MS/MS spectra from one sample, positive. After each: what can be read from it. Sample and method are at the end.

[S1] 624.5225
(159.119, 6)
(259.205, 7) [C18H27O+]
(313.272, 12) [C19H37O3+]
(333.243, 7) [C21H33O3+]
(339.286, 19)
(571.442, 9)
(571.483, 10)
(589.480, 100) [C37H65O5+ (H2O + NH3 lost)]
(606.543, 21)
(624.517, 6) [precursor]
Call: Ion formula probably C37H70NO6+. Estimated probability 0.58. RT 10.0 min.

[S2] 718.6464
(105.071, 2)
(131.085, 1)
(355.300, 5) [C25H39O+]
(367.302, 2)
(384.327, 40) [C26H42NO+]
(401.354, 34) [C26H45N2O+]
(665.599, 100) [C44H77N2O2+ (2 H2O + NH3 lost)]
(666.601, 3)
(683.608, 23) [C44H79N2O3+ (H2O + NH3 lost)]
(701.620, 48) [C44H81N2O4+ (NH3 lost)]
Call: Ion C44H84N3O4+, likely [M+NH4]+ of C44H80N2O4; structure open. Estimated probability 0.72. RT 10.0 min.
Structure candidates for C44H80N2O4 [M+NH4]+, most likely first: CCCCCCC(O)CCCCCCCCCCC(=O)NCc1cccc(CNC(=O)CCCCCCCCCCC(O)CCCCCC)c1 (30%); CCCCCCC(O)CCCCCCCCCCC(=O)NCc1ccc(CNC(=O)CCCCCCCCCCC(O)CCCCCC)cc1 (8%); something else (62%)

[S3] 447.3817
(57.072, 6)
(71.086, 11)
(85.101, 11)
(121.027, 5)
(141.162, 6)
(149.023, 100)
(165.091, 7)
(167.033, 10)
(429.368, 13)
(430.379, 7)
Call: Ion formula probably C29H51O3+. A better scan would help confirm this. RT 10.1 min.

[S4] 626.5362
(81.071, 3)
(95.085, 3)
(263.239, 4)
(311.257, 50) [C19H35O3+]
(329.265, 4)
(337.273, 73) [C21H37O3+]
(339.288, 3)
(573.484, 100) [C37H65O4+ (2 H2O + NH3 lost)]
(591.494, 37) [C37H67O5+ (H2O + NH3 lost)]
(608.558, 3)
Call: Ion C37H72NO6+, likely [M+NH4]+ of C37H68O6; structure open. Likely class: Glycerolipids. Estimated probability 0.86. RT 10.1 min.
Structure candidates for C37H68O6 [M+NH4]+, most likely first: CCCCCCC(O)CC=CCCCCCCCC(=O)OCOC(=O)CCCCCCCC=CCC(O)CCCCCC (6%); something else (94%)

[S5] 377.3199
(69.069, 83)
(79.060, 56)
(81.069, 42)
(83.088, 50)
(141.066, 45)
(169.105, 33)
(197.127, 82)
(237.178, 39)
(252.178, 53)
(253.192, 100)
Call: Low-mass fragments fit 69.069 C5H9+. RT 10.1 min.

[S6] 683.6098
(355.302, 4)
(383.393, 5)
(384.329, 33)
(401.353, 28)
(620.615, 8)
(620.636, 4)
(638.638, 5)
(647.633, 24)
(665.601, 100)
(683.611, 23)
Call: Precursor loses H2O to 665.601, HCl to 647.633. RT 10.1 min.

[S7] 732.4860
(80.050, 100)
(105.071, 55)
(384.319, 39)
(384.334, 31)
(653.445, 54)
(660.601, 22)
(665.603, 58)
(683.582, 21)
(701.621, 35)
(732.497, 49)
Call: Low-mass fragments fit 105.071 C8H9+, 80.050 C5H6N+. RT 10.1 min.

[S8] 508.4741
(81.072, 2)
(95.087, 3)
(198.225, 4)
(210.223, 10) [C14H28N+]
(228.232, 17) [C14H30NO+]
(246.248, 2)
(472.454, 4)
(490.464, 100) [C32H60NO2+ (H2O lost)]
(491.459, 2)
(508.473, 34) [precursor]
Call: Tentatively the lipid Cer 32:2;O2 (C32H61NO3, [M+H]+). Estimated probability 0.51. RT 10.1 min.

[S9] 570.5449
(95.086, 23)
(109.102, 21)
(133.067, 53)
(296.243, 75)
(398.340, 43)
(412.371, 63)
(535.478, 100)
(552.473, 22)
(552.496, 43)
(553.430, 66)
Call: Ion formula probably C35H72NO4+. Much of the strong signal is not assigned to this ion. RT 10.1 min.

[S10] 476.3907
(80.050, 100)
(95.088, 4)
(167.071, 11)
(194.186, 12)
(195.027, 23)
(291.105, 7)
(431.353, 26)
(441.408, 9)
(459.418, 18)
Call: Ranked ion formulas (unconfirmed): C33H50NO+ (score 0.42, explains 39%). Low-mass fragments fit 80.050 C5H6N+. RT 10.1 min.

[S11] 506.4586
(94.064, 3)
(178.158, 2)
(206.190, 100) [C14H24N+]
(250.260, 2)
(458.434, 4)
(470.405, 2)
(470.436, 13) [C32H56NO+ (2 H2O lost)]
(471.396, 3)
(488.442, 12)
(506.461, 8) [precursor]
Call: Tentatively the lipid Cer 32:3;O2 (C32H59NO3, [M+H]+). Estimated probability 0.61. RT 10.1 min.

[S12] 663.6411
(100.112, 6) [C6H14N+]
(117.140, 1)
(364.361, 11)
(381.384, 43) [C24H49N2O+]
(645.625, 100) [C42H81N2O2+ (H2O lost)]
(646.629, 1)
(663.641, 41) [precursor]
Call: Ion C42H83N2O3+, likely [M+H]+ of C42H82N2O3; structure open. Likely class: Fatty Acyls. Estimated probability 0.76. RT 10.2 min.
Structure candidates, most likely first: CCCCCCC(O)CCCCCCCCCCC(=O)NCCCCCCNC(=O)CCCCCCCCCCC(O)CCCCCC as [M+H-H2O]+ (6%); CCCCCCCCC=CCCCCCCCC(=O)NCCCCCCNC(=O)CCCCCCCCCCC(O)CCCCCC as [M+H]+ (in silico) (6%); something else (88%)

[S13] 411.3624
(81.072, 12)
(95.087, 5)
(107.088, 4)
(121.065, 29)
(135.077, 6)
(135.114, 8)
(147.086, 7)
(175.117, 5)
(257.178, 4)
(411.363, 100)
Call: Ion formula probably C29H47O+. RT 10.2 min.

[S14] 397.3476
(81.071, 5) [C6H9+]
(95.087, 9) [C7H11+]
(97.102, 4) [C7H13+]
(109.102, 6) [C8H13+]
(121.065, 100) [C8H9O+]
(123.118, 4) [C9H15+]
(135.080, 6) [C9H11O+]
(147.081, 13) [C10H11O+]
(161.096, 8) [C11H13O+]
(397.347, 19) [precursor]
Call: Ion formula probably C28H45O+. Possibly formed in the source. Estimated probability 0.81. RT 10.2 min.

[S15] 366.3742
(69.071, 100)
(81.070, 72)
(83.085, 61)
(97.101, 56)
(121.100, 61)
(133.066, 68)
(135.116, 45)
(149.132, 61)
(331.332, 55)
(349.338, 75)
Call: Low-mass fragments fit 97.101 C7H13+, 83.085 C6H11+, 81.070 C6H9+, 69.071 C5H9+. RT 10.2 min.

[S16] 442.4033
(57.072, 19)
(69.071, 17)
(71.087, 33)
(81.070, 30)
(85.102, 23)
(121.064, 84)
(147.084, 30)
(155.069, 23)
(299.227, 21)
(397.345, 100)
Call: Precursor loses C2H7N to 397.345. Low-mass fragments fit 85.102 C6H13+, 81.070 C6H9+, 69.071 C5H9+. RT 10.2 min.

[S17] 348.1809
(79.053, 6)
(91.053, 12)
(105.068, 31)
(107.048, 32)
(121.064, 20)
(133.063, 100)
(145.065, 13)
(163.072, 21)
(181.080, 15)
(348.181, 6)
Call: Ion formula probably C19H26NO5+. This ion alone may not settle the call. Much of the strong signal is not assigned to this ion. RT 10.3 min.

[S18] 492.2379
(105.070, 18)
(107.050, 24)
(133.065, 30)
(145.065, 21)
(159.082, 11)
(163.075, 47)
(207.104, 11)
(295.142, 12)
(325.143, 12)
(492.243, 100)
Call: Ranked ion formulas (unconfirmed): C21H38N3O8S+ (score 0.25, explains 100%). Low-mass fragments fit 107.050 C7H7O+, 105.070 C8H9+. RT 10.3 min.

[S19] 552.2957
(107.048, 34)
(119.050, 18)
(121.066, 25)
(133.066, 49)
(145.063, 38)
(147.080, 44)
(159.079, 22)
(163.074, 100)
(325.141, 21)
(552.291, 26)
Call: Ion formula probably C32H42NO7+. A better scan would help confirm this. RT 10.3 min.

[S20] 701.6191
(131.085, 2)
(355.300, 6) [C25H39O+]
(367.298, 3)
(384.326, 48) [C26H42NO+]
(385.331, 2)
(401.351, 40) [C26H45N2O+]
(665.595, 100) [C44H77N2O2+ (2 H2O lost)]
(666.597, 5)
(683.607, 18) [C44H79N2O3+ (H2O lost)]
(701.617, 30) [precursor]
Call: [M+H]+ of C44H80N2O4; a weak lead is CCCCCCC(O)CCCCCCCCCCC(=O)NCc1cccc(CNC(=O)CCCCCCCCCCC(O)CCCCCC)c1 or something close to it. Likely class: Fatty Acyls. Estimated probability 0.55. RT 10.3 min.
Structure candidates for C44H80N2O4 [M+H]+, most likely first: CCCCCCC(O)CCCCCCCCCCC(=O)NCc1cccc(CNC(=O)CCCCCCCCCCC(O)CCCCCC)c1 (55%); CCCCCCC(O)CCCCCCCCCCC(=O)NCc1ccc(CNC(=O)CCCCCCCCCCC(O)CCCCCC)cc1 (5%); something else (40%)

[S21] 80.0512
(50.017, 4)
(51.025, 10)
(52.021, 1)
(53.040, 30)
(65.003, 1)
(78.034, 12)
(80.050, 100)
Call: Ion formula C5H6N+; adduct and structure open. RT 10.3 min.

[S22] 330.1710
(91.054, 27) [C7H7+]
(105.070, 100) [C8H9+]
(107.049, 36) [C7H7O+]
(121.066, 45) [C8H9O+]
(131.052, 19)
(133.065, 82) [C9H9O+]
(145.067, 22)
(163.075, 72) [C10H11O2+]
(189.091, 22) [C12H13O2+]
(330.172, 25) [precursor]
Call: [M+NH4]+ of C19H20O4; a weak lead is c1cc(OCC2CO2)ccc1Cc1ccc(OCC2CO2)cc1 or something close to it. Likely class: Benzene and substituted derivatives. Estimated probability 0.56. RT 10.3 min.
Structure candidates for C19H20O4 [M+NH4]+, most likely first: c1cc(OCC2CO2)ccc1Cc1ccc(OCC2CO2)cc1 (30%); c1ccc(OCC2CO2)c(Cc2ccccc2OCC2CO2)c1 (12%); c1ccc(OCC2CO2)c(Cc2ccc(OCC3CO3)cc2)c1 (7%); something else (51%)

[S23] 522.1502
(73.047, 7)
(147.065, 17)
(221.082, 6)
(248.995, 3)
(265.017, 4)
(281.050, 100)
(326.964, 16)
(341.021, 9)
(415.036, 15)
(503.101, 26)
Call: Reads as siloxane background ion. Estimated probability 0.95. RT 10.3 min.

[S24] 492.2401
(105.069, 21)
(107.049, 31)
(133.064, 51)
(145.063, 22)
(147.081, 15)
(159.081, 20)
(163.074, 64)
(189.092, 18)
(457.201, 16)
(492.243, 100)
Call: Precursor loses H2O + NH3 to 457.201. RT 10.3 min.

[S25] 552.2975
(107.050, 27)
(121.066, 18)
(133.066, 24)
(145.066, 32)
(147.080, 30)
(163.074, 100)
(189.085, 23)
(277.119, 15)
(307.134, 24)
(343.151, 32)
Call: Low-mass fragments fit 121.066 C8H9O+, 107.050 C7H7O+. RT 10.3 min.

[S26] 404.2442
(105.072, 53)
(107.049, 100) [C7H7O+]
(109.064, 23) [C7H9O+]
(117.070, 20) [C9H9+]
(133.065, 57) [C9H9O+]
(147.081, 73) [C10H11O+]
(163.079, 62)
(181.088, 23) [C13H11N+•]
(263.173, 22)
(404.246, 68) [precursor]
Call: Ion C23H34NO5+, likely [M+H]+ of C23H33NO5; structure open. Estimated probability 0.86. RT 10.3 min.

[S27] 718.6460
(355.302, 4) [C25H39O+]
(367.294, 2)
(384.325, 36) [C26H42NO+]
(401.352, 32) [C26H45N2O+]
(665.595, 100) [C44H77N2O2+ (2 H2O + NH3 lost)]
(666.603, 2)
(682.597, 1)
(683.602, 25)
(701.618, 45) [C44H81N2O4+ (NH3 lost)]
(702.603, 2)
Call: Ion C44H84N3O4+, likely [M+NH4]+ of C44H80N2O4; structure open. Estimated probability 0.72. RT 10.3 min.
Structure candidates for C44H80N2O4 [M+NH4]+, most likely first: CCCCCCC(O)CCCCCCCCCCC(=O)NCc1cccc(CNC(=O)CCCCCCCCCCC(O)CCCCCC)c1 (30%); CCCCCCC(O)CCCCCCCCCCC(=O)NCc1ccc(CNC(=O)CCCCCCCCCCC(O)CCCCCC)cc1 (8%); something else (62%)

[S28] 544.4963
(236.238, 10) [C16H30N+]
(252.269, 11) [C17H34N+]
(264.269, 15) [C18H34N+]
(265.253, 8) [C18H33O+]
(282.280, 35) [C18H36NO+]
(300.293, 14)
(443.351, 20)
(508.482, 25)
(526.486, 100) [C32H64NO4+ (H2O lost)]
(544.501, 47)
Call: Tentatively the lipid Cer 32:0;O4 (C32H65NO5, [M+H]+). Estimated probability 0.63. RT 10.4 min.

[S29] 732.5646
(262.253, 9) [C18H32N+]
(272.257, 5) [C16H34NO2+]
(280.261, 8)
(298.272, 4)
(384.324, 4)
(534.488, 12) [C34H64NO3+]
(552.493, 64) [C38H64O2+•]
(570.506, 100) [C34H68NO5+]
(665.582, 5)
(701.613, 4)
Call: Tentatively the lipid HexCer 34:1;O4 (C40H77NO10, [M+H]+). Estimated probability 0.52. RT 10.4 min.

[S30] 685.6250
(105.071, 11) [C8H9+]
(355.300, 11) [C25H39O+]
(384.326, 64) [C26H42NO+]
(386.341, 85) [C26H44NO+]
(387.344, 6)
(401.352, 49) [C26H45N2O+]
(403.368, 50) [C26H47N2O+]
(667.611, 100) [C44H79N2O2+ (H2O lost)]
(668.622, 20) [C44H80N2O2+•]
(685.622, 32) [precursor]
Call: Ion C44H81N2O3+, likely [M+H]+ of C44H80N2O3; structure open. Likely class: Fatty Acyls. Estimated probability 0.88. RT 10.4 min.
Structure candidates for C44H80N2O3 [M+H]+, most likely first: CCCCCCCCCCCCCCCCCC(=O)NCc1cccc(CNC(=O)CCCCCCCCCCC(O)CCCCCC)c1 (23%); CCCCCCCCCCCCCCCCCC(=O)NCc1cccc(CNC(=O)CCCCCCCCCCCCCCCCCO)c1 (in silico) (3%); something else (74%)

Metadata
Source given for the study: unidentified soil organisms
MS platform: TripleTOF 5600
Method: positive mode, TripleTOF 5600
Material: soil
Dataset: Nitrogen deposition soil samples
Repository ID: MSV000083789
